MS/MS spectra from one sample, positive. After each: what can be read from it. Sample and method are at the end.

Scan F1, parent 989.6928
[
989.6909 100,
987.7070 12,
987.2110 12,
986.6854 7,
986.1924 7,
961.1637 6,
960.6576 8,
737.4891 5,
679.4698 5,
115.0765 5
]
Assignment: No annotation. Observed at 9.9 min.

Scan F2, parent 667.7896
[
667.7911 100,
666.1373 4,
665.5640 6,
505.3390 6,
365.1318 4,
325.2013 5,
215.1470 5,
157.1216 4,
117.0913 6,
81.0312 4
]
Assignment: Likely inorganic or metal-containing ion. A better scan would help confirm this. Observed at 9.9 min.

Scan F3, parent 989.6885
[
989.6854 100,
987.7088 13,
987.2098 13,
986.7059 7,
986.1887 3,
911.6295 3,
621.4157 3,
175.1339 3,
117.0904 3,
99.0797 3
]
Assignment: Unknown. Observed at 9.9 min.

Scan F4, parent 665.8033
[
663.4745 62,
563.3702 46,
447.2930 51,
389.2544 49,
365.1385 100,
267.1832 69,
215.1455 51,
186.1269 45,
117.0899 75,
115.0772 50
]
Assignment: Likely inorganic or metal-containing ion. A better scan would help confirm this. Observed at 9.9 min.

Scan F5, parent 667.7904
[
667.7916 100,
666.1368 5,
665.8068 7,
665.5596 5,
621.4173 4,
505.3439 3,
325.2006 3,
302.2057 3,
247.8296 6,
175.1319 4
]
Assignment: Likely inorganic or metal-containing ion. A better scan would help confirm this. Observed at 9.9 min.

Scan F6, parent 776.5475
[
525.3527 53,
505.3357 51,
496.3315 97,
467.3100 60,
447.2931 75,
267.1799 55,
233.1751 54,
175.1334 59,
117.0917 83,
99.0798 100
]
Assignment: Fragments with one fitting formula: 117.0917 C6H13O2+. Observed at 9.9 min.

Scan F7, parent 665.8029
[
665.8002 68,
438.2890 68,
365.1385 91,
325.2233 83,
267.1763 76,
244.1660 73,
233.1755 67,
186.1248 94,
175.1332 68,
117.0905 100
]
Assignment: Likely inorganic or metal-containing ion. A better scan would help confirm this. Observed at 9.9 min.

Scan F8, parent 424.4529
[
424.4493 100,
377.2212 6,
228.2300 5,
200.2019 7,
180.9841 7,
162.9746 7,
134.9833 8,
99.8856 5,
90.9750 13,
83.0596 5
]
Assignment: Ion formula probably C28H58NO+. A better scan would help confirm this. Observed at 9.9 min.

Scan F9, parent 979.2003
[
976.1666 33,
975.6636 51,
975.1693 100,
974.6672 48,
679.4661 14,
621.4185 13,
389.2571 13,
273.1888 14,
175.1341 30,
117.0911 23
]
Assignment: Fragments with one fitting formula: 117.0911 C6H13O2+. Observed at 10.0 min.

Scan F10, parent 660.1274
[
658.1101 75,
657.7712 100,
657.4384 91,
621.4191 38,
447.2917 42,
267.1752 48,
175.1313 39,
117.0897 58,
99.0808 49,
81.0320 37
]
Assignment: Fragments with one fitting formula: 99.0808 C6H11O+. Observed at 10.0 min.

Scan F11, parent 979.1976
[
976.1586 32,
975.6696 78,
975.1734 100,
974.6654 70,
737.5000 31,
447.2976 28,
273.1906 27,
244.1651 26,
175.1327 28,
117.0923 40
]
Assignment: Not annotated. Observed at 10.0 min.

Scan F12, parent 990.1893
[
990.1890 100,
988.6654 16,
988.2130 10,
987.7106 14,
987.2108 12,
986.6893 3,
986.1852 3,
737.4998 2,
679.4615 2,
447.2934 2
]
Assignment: Not annotated. Observed at 10.0 min.

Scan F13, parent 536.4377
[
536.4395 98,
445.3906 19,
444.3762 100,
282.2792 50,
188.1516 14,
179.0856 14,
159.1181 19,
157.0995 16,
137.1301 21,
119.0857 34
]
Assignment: Fragments with one fitting formula: 119.0857 C9H11+. Observed at 10.0 min.

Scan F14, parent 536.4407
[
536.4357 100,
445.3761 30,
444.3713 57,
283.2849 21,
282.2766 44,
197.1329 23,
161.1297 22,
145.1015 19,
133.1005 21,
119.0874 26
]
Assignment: Mass differences fit C3H9NO2 to 445.3761. Fragments with one fitting formula: 145.1015 C11H13+, 133.1005 C10H13+. Observed at 10.0 min.

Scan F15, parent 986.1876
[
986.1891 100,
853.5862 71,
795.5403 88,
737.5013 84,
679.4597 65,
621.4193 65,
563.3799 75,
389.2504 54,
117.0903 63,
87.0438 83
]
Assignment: Fragments with one fitting formula: 87.0438 C4H7O2+. Observed at 10.0 min.

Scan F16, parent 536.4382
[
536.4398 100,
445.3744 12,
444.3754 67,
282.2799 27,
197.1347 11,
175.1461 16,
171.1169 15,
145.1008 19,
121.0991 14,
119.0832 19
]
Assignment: Mass differences fit C3H9NO2 to 445.3744. Fragments with one fitting formula: 171.1169 C13H15+, 145.1008 C11H13+. Observed at 10.0 min.

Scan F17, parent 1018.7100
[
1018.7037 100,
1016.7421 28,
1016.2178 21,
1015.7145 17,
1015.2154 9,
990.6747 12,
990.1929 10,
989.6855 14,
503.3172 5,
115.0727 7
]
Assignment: Mass differences fit C2H4 to 990.6747. Observed at 10.1 min.

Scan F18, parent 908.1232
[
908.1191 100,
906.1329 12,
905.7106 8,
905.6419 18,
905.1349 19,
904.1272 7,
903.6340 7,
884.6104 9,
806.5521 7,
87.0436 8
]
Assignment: Fragments with one fitting formula: 87.0436 C4H7O2+. Observed at 10.2 min.

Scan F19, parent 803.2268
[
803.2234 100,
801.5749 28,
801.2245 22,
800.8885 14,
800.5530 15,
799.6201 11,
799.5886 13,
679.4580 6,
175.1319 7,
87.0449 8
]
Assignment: Fragments with one fitting formula: 87.0449 C4H7O2+. Observed at 10.2 min.

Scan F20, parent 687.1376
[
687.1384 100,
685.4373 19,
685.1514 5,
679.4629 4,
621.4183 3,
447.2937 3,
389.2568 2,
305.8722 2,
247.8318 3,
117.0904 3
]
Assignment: No confident match or formula. Observed at 10.2 min.

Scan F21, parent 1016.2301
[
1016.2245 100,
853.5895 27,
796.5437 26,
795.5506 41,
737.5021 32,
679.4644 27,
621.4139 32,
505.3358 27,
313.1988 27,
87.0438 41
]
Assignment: Fragments with one fitting formula: 87.0438 C4H7O2+. Observed at 10.2 min.

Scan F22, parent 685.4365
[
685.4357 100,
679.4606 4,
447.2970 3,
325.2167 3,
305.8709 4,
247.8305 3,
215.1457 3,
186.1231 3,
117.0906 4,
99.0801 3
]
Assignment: Ion formula probably C42H63NaO4P+. Another ion of the same compound would help confirm this. Observed at 10.2 min.

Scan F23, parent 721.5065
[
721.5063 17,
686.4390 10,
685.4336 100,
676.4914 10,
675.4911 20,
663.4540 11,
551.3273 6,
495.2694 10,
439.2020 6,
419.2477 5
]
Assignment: Ion formula probably C44H70N2O4P+. Another ion of the same compound would help confirm this. Much of the strong signal is not assigned to this ion. Observed at 10.3 min.

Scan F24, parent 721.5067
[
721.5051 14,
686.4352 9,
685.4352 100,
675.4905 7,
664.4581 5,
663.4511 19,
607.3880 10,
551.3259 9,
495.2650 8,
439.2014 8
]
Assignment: Ion formula probably C44H70N2O4P+. Another ion of the same compound would help confirm this. Much of the strong signal is not assigned to this ion. Observed at 10.3 min.

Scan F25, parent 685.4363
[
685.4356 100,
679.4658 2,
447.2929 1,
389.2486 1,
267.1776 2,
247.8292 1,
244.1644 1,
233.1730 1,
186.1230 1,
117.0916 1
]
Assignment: Ion formula probably C42H63NaO4P+. Another ion of the same compound would help confirm this. Observed at 10.3 min.

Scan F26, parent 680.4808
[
664.4580 50 C42H65O4P+•,
663.4532 100 C42H64O4P+ loss of NH3,
607.3876 31 C38H56O4P+ loss of C4H11N,
551.3291 40 C34H48O4P+,
496.2717 22,
495.2674 49 C30H40O4P+,
439.2037 41 C26H32O4P+,
383.1404 30 C22H24O4P+,
365.1353 37,
117.0909 26
]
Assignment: [M+NH4]+ of C42H63O4P, probably Tris(2,4-di-tert-butylphenyl)phosphate, CC(C)(C)c1ccc(OP(=O)(Oc2ccc(C(C)(C)C)cc2C(C)(C)C)Oc2ccc(C(C)(C)C)cc2C(C)(C)C)c(C(C)(C)C)c1. Observed at 10.3 min.
Chance of each structure for C42H63O4P [M+NH4]+: 0.74 Tris(2,4-di-tert-butylphenyl)phosphate, CC(C)(C)c1ccc(OP(=O)(Oc2ccc(C(C)(C)C)cc2C(C)(C)C)Oc2ccc(C(C)(C)C)cc2C(C)(C)C)c(C(C)(C)C)c1; 0.26 other

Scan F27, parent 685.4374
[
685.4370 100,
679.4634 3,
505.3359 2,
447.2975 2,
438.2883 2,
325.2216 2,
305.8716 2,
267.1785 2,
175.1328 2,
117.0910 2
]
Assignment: Ion formula probably C42H63NaO4P+. Another ion of the same compound would help confirm this. Observed at 10.3 min.

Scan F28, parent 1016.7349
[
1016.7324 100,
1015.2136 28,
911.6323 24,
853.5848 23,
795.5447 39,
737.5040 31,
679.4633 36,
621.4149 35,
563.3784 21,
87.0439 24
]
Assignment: Fragments with one fitting formula: 87.0439 C4H7O2+. Observed at 10.3 min.

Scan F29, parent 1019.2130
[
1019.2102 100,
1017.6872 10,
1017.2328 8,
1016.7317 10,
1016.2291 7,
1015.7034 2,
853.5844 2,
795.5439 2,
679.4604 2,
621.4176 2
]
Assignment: No annotation. Observed at 10.3 min.

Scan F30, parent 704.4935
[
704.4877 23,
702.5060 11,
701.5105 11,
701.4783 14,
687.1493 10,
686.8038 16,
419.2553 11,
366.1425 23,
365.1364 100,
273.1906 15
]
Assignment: Not annotated. Observed at 10.4 min.

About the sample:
Organism or sample type: Homo sapiens
MS platform: maXis
Preparation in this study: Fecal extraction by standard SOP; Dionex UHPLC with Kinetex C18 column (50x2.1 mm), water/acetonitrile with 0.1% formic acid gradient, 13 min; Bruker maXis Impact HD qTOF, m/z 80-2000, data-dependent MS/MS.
Material: feces
Project: Danone fermentation study
Repository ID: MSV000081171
